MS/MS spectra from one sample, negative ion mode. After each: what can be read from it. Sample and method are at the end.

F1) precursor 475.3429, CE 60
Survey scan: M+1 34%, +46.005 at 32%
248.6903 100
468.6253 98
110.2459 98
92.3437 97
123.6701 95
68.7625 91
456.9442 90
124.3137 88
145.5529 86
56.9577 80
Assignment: Tentative composition C29H47O5-. This ion alone may not settle the call. Much of the strong signal is not assigned to this ion. It comes off at 6.8 min.

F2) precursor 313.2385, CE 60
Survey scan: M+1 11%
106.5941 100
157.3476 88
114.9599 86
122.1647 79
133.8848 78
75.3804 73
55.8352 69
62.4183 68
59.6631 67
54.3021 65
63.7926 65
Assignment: Ion formula C18H33O4-; adduct and structure open. Much of the strong signal is not assigned to this ion. It comes off at 6.8 min.

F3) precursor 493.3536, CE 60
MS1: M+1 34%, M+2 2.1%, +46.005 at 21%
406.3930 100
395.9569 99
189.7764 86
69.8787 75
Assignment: Tentative composition C29H49O6-. Much of the strong signal is not assigned to this ion. It comes off at 7.0 min.

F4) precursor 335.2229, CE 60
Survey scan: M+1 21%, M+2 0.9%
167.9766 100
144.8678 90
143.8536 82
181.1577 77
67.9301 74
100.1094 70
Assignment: Ion formula C20H31O4-; adduct and structure open. Much of the strong signal is not assigned to this ion. It comes off at 7.1 min.

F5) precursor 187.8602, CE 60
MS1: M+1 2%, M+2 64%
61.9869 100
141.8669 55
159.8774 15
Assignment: Reads as inorganic or metal-containing ion. (p = 0.80). It comes off at 7.1 min.

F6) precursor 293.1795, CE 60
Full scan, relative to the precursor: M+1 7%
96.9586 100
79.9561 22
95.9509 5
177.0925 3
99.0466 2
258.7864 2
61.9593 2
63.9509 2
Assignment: Tentative composition C14H29O4S-. This scan alone may not settle the call. It comes off at 7.2 min.

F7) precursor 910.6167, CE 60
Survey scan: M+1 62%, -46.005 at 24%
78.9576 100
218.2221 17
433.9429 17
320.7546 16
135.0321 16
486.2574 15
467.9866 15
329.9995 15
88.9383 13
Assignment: Tentative composition C50H89NO11P-. This scan alone may not settle the call. It comes off at 7.3 min.

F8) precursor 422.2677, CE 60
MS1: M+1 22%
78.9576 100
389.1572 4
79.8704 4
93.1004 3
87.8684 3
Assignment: Ion formula C20H41NO6P-; adduct and structure open. It comes off at 7.4 min.

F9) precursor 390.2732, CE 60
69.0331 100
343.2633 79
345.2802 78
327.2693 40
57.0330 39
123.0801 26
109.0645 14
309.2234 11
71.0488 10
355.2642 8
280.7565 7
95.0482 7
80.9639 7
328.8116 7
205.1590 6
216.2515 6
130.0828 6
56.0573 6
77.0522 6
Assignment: Ion formula C24H37O4-; adduct and structure open. The selected precursor is its M+1 isotope peak. It comes off at 7.4 min.

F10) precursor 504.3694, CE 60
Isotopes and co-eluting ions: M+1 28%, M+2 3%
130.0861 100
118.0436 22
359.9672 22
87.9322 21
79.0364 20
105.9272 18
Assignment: Tentative composition C30H50NO5-. This scan alone may not settle the call. It comes off at 7.4 min.

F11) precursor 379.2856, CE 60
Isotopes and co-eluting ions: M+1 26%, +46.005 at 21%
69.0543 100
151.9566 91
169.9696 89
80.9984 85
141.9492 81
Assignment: Ion formula C23H39O4-; adduct and structure open. Much of the strong signal is not assigned to this ion. It comes off at 7.6 min.

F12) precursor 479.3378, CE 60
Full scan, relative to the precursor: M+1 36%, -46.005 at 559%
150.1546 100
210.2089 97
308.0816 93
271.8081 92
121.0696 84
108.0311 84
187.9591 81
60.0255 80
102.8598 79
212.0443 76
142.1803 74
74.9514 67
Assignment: Tentative composition C28H47O6-. This scan alone may not settle the call. Much of the strong signal is not assigned to this ion. It comes off at 7.7 min.

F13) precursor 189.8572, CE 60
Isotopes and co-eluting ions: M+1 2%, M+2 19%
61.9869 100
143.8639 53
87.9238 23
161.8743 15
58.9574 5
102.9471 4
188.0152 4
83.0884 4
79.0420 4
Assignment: Reads as inorganic or metal-containing ion. (p = 0.80). It comes off at 7.7 min.

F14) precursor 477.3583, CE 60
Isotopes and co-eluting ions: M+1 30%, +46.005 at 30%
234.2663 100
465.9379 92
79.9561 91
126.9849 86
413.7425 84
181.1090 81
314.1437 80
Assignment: Tentative composition C29H49O5-. Much of the strong signal is not assigned to this ion. It comes off at 7.7 min.

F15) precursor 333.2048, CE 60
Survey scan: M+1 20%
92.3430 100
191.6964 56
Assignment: Ion formula C18H30NaO4-; adduct and structure open. This ion alone may not settle the call. Much of the strong signal is not assigned to this ion. It comes off at 7.7 min.

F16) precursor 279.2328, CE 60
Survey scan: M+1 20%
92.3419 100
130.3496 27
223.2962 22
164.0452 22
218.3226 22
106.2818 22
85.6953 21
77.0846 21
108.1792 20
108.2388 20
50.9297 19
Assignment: Tentative composition C18H31O2-. Much of the strong signal is not assigned to this ion. It comes off at 7.8 min.

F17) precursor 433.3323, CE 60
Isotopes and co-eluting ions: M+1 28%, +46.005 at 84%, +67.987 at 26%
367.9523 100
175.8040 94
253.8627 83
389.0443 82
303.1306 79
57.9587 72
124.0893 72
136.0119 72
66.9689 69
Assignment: Tentative composition C27H45O4-. Much of the strong signal is not assigned to this ion. It comes off at 7.8 min.

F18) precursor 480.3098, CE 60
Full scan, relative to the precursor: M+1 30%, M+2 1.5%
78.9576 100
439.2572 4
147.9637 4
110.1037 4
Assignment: Tentative composition C23H47NO7P-. It comes off at 7.8 min.

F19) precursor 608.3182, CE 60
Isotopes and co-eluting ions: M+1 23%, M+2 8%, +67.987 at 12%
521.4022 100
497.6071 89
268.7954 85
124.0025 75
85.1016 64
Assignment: Tentative composition C26H52NNaO11P-. This ion alone may not settle the call. Much of the strong signal is not assigned to this ion. It comes off at 7.9 min.

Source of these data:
Species: Rattus norvegicus
MS platform: Thermo Q Exactive Orbitrap
Time: 2 weeks
Material: feces
Health: CCl4-induced liver fibrosis
Treatment: Rhododendron molle extract
Dose: 0.07875 g/kg body weight
Sample: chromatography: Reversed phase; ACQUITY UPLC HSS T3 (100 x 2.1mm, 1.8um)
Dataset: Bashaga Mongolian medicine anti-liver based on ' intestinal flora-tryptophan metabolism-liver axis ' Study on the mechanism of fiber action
